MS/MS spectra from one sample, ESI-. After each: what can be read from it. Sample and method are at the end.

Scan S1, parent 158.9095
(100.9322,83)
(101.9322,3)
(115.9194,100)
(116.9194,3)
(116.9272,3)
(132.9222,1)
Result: Likely inorganic or metal-containing ion. (p = 0.80) The spectrum may be mixed. RT 17.2 min. Energy setting: 21.5.

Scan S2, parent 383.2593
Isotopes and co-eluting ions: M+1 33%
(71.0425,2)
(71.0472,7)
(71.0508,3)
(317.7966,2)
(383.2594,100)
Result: Tentative composition C25H35O3-. A better scan would help confirm this. RT 17.2 min. Energy setting: 21.5.

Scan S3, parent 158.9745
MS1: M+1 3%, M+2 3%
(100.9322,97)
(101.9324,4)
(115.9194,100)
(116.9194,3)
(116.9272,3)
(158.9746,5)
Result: Likely inorganic or metal-containing ion. (p = 0.80). RT 17.2 min. Energy setting: 21.5.

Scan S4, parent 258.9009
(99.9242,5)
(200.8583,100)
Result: Likely inorganic or metal-containing ion. A better scan would help confirm this. (p = 0.78). RT 17.2 min. Energy setting: 21.5.

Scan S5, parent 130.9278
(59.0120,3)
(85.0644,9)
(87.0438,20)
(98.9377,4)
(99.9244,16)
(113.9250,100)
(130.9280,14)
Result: Likely inorganic or metal-containing ion. (p = 0.80). RT 17.2 min. Energy setting: 21.5.

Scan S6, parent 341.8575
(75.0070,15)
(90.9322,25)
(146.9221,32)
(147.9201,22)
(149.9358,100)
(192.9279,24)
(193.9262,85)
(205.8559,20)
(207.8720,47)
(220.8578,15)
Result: Likely inorganic or metal-containing ion. (p = 0.80). RT 17.2 min. Energy setting: 21.5.

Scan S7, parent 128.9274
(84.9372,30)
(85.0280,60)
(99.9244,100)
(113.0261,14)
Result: Likely inorganic or metal-containing ion. A better scan would help confirm this. (p = 0.78) The spectrum may be mixed. RT 17.2 min. Energy setting: 21.5.

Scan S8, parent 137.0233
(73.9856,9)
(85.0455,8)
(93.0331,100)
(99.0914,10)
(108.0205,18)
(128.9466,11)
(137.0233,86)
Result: Likely inorganic or metal-containing ion. A better scan would help confirm this. (p = 0.78) The spectrum may be mixed. RT 17.2 min. Energy setting: 21.5.

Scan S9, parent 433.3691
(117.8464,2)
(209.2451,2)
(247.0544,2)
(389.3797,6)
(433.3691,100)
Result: Composition C28H49O3-; not identified further. RT 17.2 min. Energy setting: 21.5.

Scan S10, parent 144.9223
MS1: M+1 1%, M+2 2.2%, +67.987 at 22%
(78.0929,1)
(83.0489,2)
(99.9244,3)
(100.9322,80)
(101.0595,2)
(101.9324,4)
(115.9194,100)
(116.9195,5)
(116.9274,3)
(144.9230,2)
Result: Likely inorganic or metal-containing ion. (p = 0.80). RT 17.2 min. Energy setting: 21.5.

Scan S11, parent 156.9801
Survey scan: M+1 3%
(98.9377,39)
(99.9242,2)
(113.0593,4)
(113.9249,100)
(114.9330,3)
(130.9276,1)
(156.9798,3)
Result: Likely inorganic or metal-containing ion. (p = 0.80). RT 17.2 min. Energy setting: 21.5.

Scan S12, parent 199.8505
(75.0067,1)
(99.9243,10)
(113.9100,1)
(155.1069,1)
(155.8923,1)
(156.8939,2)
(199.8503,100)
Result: Likely inorganic or metal-containing ion. (p = 0.80). RT 17.2 min. Energy setting: 21.5.

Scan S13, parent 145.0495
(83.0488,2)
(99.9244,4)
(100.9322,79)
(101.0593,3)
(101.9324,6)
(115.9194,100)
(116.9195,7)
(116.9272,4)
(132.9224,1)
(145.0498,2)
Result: Likely inorganic or metal-containing ion. (p = 0.80) The spectrum may be mixed. RT 17.2 min. Energy setting: 21.5.

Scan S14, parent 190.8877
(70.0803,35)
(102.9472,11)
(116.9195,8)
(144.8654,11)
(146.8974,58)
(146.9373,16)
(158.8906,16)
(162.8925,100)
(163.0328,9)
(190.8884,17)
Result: Likely inorganic or metal-containing ion. (p = 0.80). RT 17.2 min. Energy setting: 21.5.

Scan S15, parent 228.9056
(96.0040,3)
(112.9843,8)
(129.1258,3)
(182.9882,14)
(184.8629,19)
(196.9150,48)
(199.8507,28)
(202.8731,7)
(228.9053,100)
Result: Likely inorganic or metal-containing ion. (p = 0.80) The spectrum may be mixed. RT 17.2 min. Energy setting: 21.5.

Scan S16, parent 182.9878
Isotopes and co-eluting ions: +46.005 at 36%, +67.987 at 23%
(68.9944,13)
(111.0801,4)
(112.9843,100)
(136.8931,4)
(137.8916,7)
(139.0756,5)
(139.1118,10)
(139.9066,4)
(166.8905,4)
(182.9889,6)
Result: Likely inorganic or metal-containing ion. (p = 0.80). RT 17.2 min. Energy setting: 21.5.

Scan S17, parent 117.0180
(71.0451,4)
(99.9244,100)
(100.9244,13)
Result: Likely inorganic or metal-containing ion. (p = 0.80) The spectrum may be mixed. RT 17.2 min. Energy setting: 21.5.

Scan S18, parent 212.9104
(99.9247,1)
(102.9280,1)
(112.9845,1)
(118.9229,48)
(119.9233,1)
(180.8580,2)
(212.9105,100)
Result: Likely inorganic or metal-containing ion. (p = 0.80). RT 17.2 min. Energy setting: 21.5.

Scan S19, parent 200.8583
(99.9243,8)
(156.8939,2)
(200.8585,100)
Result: Likely inorganic or metal-containing ion. A better scan would help confirm this. (p = 0.78). RT 17.2 min. Energy setting: 21.5.

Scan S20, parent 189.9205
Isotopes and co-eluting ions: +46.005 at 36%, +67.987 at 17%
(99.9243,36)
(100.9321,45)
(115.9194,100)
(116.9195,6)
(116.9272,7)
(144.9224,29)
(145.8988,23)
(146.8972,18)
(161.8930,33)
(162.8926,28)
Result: Likely inorganic or metal-containing ion. (p = 0.80). RT 17.2 min. Energy setting: 21.5.

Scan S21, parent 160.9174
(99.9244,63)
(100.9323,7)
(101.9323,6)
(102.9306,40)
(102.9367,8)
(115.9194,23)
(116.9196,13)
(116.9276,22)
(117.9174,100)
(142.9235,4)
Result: Likely inorganic or metal-containing ion. (p = 0.80) The spectrum may be mixed. RT 17.2 min. Energy setting: 21.5.

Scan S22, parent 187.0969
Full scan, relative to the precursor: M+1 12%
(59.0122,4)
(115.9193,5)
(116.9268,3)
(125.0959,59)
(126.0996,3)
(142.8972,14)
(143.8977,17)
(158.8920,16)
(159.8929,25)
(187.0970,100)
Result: Likely inorganic or metal-containing ion. A better scan would help confirm this. (p = 0.78). RT 17.2 min. Energy setting: 21.5.

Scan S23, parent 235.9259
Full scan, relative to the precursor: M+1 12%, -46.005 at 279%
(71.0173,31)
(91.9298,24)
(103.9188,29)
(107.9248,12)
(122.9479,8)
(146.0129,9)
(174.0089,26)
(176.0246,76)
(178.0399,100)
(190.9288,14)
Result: Likely inorganic or metal-containing ion. A better scan would help confirm this. (p = 0.78). RT 17.2 min. Energy setting: 21.5.

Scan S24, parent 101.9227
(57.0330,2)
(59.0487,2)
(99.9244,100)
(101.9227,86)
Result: Likely inorganic or metal-containing ion. A better scan would help confirm this. (p = 0.78) The spectrum may be mixed. RT 17.2 min. Energy setting: 21.5.

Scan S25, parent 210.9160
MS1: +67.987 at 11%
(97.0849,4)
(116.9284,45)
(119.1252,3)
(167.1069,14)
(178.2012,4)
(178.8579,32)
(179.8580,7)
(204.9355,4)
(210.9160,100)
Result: Likely inorganic or metal-containing ion. (p = 0.80). RT 17.2 min. Energy setting: 21.5.

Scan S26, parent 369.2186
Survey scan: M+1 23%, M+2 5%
(94.9090,10)
(233.1657,69) (C14H21N2O-)
(295.1814,100) (C19H23N2O-)
Result: Tentative composition C22H29N2O3-. (p = 0.83). RT 17.3 min. Energy setting: 21.5.

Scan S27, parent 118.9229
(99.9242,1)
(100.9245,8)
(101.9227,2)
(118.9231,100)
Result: Likely inorganic or metal-containing ion. (p = 0.80). RT 17.3 min. Energy setting: 21.5.

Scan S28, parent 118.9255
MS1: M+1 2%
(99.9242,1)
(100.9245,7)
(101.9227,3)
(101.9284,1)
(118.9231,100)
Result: Likely inorganic or metal-containing ion. (p = 0.80). RT 17.3 min. Energy setting: 21.5.

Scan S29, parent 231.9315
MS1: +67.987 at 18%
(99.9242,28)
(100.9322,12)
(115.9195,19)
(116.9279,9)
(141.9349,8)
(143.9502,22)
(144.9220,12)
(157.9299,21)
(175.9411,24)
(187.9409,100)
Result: Likely inorganic or metal-containing ion. (p = 0.80). RT 17.3 min. Energy setting: 21.5.

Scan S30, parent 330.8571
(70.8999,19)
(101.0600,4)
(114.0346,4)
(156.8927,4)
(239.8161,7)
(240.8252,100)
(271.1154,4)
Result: Likely inorganic or metal-containing ion. (p = 0.80). RT 17.3 min. Energy setting: 21.5.

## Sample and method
Organism: Solanum lycopersicum
MS platform: Thermo Q Exactive Plus Orbitrap
Preparation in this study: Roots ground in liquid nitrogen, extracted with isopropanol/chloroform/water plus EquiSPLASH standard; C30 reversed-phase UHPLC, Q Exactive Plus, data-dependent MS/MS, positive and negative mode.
Sample: strain: Moneymaker; extract: isopropanol/chloroform/methanol lipid extraction; method: C30 reversed phase, negative mode; treatment: control (no waterlogging); material: roots
Title: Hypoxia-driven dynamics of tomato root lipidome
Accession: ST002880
